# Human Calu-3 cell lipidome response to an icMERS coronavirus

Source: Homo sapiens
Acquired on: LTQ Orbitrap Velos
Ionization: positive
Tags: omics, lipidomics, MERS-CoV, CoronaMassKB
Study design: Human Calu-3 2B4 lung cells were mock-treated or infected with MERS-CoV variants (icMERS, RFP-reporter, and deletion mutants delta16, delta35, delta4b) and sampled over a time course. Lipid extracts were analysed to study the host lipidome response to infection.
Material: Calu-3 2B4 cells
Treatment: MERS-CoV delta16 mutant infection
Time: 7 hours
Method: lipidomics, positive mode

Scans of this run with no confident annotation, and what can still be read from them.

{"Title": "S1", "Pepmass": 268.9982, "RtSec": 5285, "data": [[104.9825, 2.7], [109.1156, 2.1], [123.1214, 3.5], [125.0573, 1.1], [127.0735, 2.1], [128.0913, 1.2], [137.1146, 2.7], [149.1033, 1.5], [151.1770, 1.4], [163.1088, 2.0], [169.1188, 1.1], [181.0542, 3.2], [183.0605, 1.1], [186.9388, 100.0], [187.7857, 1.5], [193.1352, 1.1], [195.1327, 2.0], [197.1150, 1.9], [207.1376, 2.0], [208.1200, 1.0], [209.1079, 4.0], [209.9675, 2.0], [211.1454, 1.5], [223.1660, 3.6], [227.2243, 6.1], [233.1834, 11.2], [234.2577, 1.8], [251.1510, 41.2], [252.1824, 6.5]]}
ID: Reads as salt cluster ion (C6H9O6Na4+). This scan alone may not settle the call. Estimated probability 0.95.

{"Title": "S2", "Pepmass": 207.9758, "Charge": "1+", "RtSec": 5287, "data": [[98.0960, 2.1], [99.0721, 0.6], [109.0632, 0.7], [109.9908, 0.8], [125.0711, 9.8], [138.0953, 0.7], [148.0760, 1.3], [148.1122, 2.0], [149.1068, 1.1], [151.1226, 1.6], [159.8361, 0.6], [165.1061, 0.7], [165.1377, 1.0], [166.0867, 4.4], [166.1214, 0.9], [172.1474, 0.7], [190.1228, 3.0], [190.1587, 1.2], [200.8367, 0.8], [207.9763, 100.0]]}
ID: No confident formula. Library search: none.

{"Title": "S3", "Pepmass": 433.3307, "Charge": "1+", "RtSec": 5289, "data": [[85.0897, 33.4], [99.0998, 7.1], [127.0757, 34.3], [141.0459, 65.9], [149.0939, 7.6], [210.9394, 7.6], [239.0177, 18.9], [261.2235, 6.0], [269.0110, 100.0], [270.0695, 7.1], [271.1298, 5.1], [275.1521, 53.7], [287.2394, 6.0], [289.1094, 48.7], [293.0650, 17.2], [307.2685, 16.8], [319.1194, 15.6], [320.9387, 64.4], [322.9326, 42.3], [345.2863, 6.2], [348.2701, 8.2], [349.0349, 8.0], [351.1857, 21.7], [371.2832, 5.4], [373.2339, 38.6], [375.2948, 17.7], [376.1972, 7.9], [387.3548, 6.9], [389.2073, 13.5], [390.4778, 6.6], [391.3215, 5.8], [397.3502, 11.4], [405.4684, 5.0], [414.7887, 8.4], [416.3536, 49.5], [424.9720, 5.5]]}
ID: Ion formula probably C27H45O4+. This scan alone may not settle the call. Much of the strong signal is not assigned to this ion.

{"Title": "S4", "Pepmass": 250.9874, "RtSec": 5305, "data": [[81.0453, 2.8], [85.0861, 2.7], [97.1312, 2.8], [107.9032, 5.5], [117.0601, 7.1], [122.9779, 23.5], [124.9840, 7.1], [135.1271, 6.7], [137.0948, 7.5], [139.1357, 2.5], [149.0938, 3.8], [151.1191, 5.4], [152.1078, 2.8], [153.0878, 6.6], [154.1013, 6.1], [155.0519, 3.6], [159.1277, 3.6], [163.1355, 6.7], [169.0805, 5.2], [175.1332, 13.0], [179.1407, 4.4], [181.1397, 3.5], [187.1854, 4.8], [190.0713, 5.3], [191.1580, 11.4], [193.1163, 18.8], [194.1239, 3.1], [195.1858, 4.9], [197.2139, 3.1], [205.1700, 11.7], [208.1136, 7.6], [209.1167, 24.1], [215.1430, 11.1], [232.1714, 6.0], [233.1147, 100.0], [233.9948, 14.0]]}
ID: Reads as inorganic or metal-containing ion. This scan alone may not settle the call. Estimated probability 0.78.

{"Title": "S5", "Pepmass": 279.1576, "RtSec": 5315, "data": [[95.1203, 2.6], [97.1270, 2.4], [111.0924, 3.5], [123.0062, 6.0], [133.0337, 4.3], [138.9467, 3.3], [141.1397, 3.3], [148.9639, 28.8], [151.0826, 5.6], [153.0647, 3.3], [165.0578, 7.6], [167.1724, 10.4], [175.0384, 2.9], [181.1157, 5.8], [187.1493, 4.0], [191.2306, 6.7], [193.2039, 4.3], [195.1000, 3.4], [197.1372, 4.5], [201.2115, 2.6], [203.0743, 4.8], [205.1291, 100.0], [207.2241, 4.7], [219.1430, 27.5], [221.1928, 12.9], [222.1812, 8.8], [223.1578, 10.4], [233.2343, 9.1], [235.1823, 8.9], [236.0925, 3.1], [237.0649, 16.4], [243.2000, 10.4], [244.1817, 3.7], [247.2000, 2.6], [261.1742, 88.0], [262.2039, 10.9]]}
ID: Ion formula probably C16H23O4+. This scan alone may not settle the call. Much of the strong signal is not assigned to this ion.

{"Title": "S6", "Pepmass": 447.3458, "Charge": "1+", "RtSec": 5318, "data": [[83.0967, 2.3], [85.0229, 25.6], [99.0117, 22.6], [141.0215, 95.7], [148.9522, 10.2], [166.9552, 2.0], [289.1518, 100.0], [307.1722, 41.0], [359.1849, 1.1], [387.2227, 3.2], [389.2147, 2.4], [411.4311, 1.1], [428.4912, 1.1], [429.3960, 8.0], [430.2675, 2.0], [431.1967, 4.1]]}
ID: Ion formula probably C28H47O4+. This scan alone may not settle the call. Much of the strong signal is not assigned to this ion.

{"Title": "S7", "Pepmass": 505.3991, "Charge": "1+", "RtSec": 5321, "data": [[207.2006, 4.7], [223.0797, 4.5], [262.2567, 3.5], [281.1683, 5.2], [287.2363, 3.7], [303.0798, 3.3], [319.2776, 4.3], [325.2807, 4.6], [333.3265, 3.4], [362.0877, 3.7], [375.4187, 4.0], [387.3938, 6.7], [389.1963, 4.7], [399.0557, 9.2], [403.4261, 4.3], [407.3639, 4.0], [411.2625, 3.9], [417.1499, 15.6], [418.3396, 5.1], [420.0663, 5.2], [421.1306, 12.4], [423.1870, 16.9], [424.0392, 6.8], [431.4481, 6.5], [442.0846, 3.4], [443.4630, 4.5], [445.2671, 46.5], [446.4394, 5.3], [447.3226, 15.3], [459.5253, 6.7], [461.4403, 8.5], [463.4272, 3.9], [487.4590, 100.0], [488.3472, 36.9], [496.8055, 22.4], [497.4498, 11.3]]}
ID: Ion formula probably C30H53N2O4+. This scan alone may not settle the call. Much of the strong signal is not assigned to this ion.

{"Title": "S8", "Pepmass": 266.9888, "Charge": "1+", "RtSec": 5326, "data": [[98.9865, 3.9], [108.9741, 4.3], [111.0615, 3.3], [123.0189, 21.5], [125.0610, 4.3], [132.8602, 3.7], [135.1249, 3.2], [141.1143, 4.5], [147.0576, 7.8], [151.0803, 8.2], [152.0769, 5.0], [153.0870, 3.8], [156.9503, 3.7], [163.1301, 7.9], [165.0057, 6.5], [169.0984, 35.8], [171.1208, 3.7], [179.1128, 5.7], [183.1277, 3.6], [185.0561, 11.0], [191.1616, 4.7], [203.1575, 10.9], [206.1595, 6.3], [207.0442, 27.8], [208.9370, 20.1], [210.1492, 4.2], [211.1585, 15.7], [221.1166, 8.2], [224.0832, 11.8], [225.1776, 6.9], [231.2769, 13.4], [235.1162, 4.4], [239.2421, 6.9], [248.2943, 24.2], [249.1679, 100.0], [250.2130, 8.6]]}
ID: Reads as inorganic or metal-containing ion. This scan alone may not settle the call. Estimated probability 0.78.
